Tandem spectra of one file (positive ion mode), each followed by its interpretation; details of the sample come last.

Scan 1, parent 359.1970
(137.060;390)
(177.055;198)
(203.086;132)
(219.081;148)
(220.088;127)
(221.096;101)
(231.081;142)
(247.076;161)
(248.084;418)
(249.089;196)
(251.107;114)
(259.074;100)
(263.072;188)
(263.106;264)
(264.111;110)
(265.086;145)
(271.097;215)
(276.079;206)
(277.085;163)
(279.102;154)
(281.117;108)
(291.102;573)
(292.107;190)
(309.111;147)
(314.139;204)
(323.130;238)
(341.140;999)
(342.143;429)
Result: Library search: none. No formula scored well. It comes off at 12.5 min.

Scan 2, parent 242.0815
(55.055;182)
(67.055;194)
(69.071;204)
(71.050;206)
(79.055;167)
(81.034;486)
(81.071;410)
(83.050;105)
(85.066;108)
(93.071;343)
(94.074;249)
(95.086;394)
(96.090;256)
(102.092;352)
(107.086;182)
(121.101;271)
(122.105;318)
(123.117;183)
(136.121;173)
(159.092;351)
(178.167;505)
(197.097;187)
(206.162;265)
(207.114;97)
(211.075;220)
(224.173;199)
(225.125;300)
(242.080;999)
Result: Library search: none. No formula scored well. Small ions: 102.092 C5H12NO+, 95.086 C7H11+, 93.071 C7H9+, 85.066 C5H9O+, 83.050 C5H7O+, 81.034 C5H5O+, 79.055 C6H7+, 71.050 C4H7O+, 69.071 C5H9+, 67.055 C5H7+, 55.055 C4H7+. It comes off at 12.4 min.

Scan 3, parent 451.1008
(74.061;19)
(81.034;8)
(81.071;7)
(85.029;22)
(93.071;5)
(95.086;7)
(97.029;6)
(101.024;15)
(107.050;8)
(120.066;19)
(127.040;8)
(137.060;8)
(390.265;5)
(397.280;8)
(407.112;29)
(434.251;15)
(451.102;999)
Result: Ion formula probably C22H20NaO9+. This scan alone may not settle the call. Estimated probability 0.71. It comes off at 12.7 min.
Peak assignments: 81.034 C5H5O+; 81.071 C6H9+; 85.029 C4H5O2+; 93.071 C7H9+; 95.086 C7H11+; 97.029 C5H5O2+; 101.024 C4H5O3+; 107.050 C7H7O+; 127.040 C6H7O3+; 137.060 C8H9O2+; 407.112 C21H20NaO7+ (loss of CO2); 451.102 precursor

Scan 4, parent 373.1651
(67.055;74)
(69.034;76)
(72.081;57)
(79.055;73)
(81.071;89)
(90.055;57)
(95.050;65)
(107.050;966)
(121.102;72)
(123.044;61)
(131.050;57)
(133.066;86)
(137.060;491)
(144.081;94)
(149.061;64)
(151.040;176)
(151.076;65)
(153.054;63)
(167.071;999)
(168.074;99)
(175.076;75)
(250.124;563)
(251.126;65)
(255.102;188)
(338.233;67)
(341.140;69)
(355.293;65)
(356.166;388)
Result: Likely formula C21H24O6 ([M+H]+, ion C21H25O6+). Estimated probability 0.85. It comes off at 12.6 min.
Peak assignments: 67.055 C5H7+; 69.034 C4H5O+; 79.055 C6H7+; 81.071 C6H9+; 95.050 C6H7O+; 107.050 C7H7O+; 121.102 C9H13+; 123.044 C7H7O2+; 131.050 C9H7O+; 133.066 C9H9O+; 137.060 C8H9O2+; 149.061 C9H9O2+; 151.040 C8H7O3+; 151.076 C9H11O2+; 167.071 C9H11O3+; 175.076 C11H11O2+; 255.102 C16H15O3+; 341.140 C20H21O5+ (loss of CH4O)

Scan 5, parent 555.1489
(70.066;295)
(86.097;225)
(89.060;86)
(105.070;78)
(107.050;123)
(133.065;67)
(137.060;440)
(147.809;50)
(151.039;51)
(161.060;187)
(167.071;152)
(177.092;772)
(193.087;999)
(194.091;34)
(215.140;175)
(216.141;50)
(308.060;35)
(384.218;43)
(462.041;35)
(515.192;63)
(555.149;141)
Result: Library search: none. No formula scored well. Small ions: 137.060 C8H9O2+, 133.065 C9H9O+, 107.050 C7H7O+, 105.070 C8H9+, 89.060 C4H9O2+, 86.097 C5H12N+, 70.066 C4H8N+. It comes off at 12.6 min.

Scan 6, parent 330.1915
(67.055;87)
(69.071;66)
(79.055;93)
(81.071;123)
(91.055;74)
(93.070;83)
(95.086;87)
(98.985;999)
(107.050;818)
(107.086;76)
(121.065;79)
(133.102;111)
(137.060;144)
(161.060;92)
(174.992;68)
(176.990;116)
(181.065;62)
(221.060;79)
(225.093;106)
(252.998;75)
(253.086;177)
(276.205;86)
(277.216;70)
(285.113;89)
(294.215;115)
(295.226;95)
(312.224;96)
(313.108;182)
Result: Ion formula probably C16H28NO6+. Some main peaks are unassigned, so the spectrum may be mixed. It comes off at 12.7 min.

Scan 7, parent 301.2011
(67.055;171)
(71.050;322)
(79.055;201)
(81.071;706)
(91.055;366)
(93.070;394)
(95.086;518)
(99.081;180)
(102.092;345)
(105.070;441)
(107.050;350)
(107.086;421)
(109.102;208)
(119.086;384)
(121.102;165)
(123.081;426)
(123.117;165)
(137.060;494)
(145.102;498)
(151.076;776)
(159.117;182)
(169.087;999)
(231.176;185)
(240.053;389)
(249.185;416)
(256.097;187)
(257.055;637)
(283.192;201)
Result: Likely formula C16H28O5 ([M+H]+, ion C16H29O5+). Estimated probability 0.81. It comes off at 12.6 min.
Structure candidates for C16H28O5 [M+H]+, most likely first: CCCCCC(=O)CCC1C(O)CC(O)C1CCC(=O)O, p=0.10; other, p=0.90
Peak assignments: 67.055 C5H7+; 71.050 C4H7O+; 79.055 C6H7+; 81.071 C6H9+; 91.055 C7H7+; 93.070 C7H9+; 95.086 C7H11+; 99.081 C6H11O+; 105.070 C8H9+; 107.050 C7H7O+; 107.086 C8H11+; 109.102 C8H13+; 119.086 C9H11+; 121.102 C9H13+; 123.081 C8H11O+; 123.117 C9H15+; 137.060 C8H9O2+; 145.102 C11H13+; 151.076 C9H11O2+; 169.087 C9H13O3+; 283.192 C16H27O4+ (loss of H2O)

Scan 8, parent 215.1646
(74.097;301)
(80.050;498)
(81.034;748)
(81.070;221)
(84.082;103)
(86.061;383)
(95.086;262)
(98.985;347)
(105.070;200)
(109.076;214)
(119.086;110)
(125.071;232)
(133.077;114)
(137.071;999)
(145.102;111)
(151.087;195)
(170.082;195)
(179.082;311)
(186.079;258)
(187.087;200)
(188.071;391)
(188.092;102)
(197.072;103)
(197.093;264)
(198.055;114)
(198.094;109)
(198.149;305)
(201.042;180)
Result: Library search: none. No formula scored well. Small ions: 95.086 C7H11+, 81.070 C6H9+. It comes off at 12.8 min.

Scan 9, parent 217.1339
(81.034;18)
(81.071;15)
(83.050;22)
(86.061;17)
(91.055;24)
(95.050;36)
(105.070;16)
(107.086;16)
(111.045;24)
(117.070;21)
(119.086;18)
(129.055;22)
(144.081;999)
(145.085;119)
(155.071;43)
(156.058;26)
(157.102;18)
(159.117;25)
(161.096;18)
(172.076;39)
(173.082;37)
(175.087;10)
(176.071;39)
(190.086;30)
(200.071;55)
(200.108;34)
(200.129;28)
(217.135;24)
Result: Likely C3:0 Tryptamine, CCC(=O)NCCc1c[nH]c2ccccc12 or a close isomer (C13H16N2O, [M+H]+). Class: Indoles and derivatives. Estimated probability 0.76. It comes off at 12.7 min.
Structure candidates for C13H16N2O [M+H]+, most likely first: C3:0 Tryptamine, CCC(=O)NCCc1c[nH]c2ccccc12, p=0.27; other, p=0.73
Peak assignments: 144.081 C10H10N+ (loss of C3H7NO); 217.135 precursor

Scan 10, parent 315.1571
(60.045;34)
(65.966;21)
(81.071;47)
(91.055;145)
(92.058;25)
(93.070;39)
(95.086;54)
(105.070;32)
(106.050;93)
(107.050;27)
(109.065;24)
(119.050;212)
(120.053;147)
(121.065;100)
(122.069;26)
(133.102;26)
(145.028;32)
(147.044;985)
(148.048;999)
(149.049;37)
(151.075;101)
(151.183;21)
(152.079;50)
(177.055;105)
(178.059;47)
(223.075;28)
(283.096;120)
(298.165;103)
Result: Ion formula probably C17H24NaO4+. Estimated probability 0.56. It comes off at 12.4 min.
Peak assignments: 81.071 C6H9+; 91.055 C7H7+; 95.086 C7H11+; 119.050 C8H7O+; 121.065 C8H9O+; 147.044 C9H7O2+; 151.075 C9H11O2+; 177.055 C10H9O3+

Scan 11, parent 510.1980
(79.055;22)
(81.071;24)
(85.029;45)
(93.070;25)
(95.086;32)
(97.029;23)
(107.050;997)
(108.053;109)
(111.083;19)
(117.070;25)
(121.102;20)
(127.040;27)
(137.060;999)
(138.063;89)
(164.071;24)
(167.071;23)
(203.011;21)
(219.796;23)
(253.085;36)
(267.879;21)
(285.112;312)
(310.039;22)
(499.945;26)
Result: Ion formula probably C24H32NO11+. Estimated probability 0.61. It comes off at 12.9 min.
Peak assignments: 85.029 C4H5O2+; 107.050 C7H7O+; 137.060 C8H9O2+

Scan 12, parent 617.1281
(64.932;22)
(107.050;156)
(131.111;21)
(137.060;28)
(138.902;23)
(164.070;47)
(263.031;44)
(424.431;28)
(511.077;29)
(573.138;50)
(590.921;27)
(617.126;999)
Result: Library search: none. No formula scored well. Small ions: 137.060 C8H9O2+, 107.050 C7H7O+. It comes off at 12.4 min.

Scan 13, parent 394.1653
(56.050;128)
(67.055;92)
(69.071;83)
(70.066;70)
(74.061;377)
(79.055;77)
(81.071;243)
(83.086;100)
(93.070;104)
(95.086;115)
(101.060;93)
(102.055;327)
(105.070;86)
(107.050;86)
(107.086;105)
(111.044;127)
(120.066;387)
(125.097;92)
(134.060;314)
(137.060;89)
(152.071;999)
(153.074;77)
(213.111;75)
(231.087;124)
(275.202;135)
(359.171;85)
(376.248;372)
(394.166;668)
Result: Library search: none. Ranked ion formulas (unconfirmed): C23H24NO5+ (score 0.50, explains 71%); C15H28N3O7S+ (score 0.11, explains 75%). Top candidate: [M+H]+ of C23H23NO5. Assuming C23H24NO5+: peaks explained: 152.071 C8H10NO2+, 137.060 C8H9O2+, 134.060 C8H8NO+, 125.097 C8H13O+, 120.066 C4H10NO3+, 111.044 C6H7O2+, 107.086 C8H11+, 107.050 C7H7O+, 105.070 C8H9+, 102.055 C4H8NO2+, 101.060 C5H9O2+, 95.086 C7H11+, 93.070 C7H9+, 83.086 C6H11+, 81.071 C6H9+, 79.055 C6H7+, 74.061 C3H8NO+, 70.066 C4H8N+, 69.071 C5H9+, 67.055 C5H7+, 56.050 C3H6N+. It comes off at 12.4 min.

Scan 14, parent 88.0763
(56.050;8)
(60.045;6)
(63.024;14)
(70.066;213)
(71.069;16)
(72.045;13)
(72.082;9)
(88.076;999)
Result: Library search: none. No formula scored well. Precursor loses H2O to 70.066. Small ions: 72.045 C3H6NO+, 70.066 C4H8N+. It comes off at 12.6 min.

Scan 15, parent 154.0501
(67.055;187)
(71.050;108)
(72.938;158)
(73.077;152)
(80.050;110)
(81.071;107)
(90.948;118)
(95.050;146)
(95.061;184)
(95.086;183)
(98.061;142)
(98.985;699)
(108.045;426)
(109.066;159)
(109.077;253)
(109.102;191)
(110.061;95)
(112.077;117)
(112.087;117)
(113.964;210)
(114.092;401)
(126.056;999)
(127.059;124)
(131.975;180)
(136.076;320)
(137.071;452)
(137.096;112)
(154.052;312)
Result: Likely formula C7H7NO3 ([M+H]+, ion C7H8NO3+). Some main peaks are unassigned, so the spectrum may be mixed. It comes off at 12.9 min.

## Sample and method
Organism: Cyrtopodium glutiniferum
Acquired on: Q Exactive Plus
Preparation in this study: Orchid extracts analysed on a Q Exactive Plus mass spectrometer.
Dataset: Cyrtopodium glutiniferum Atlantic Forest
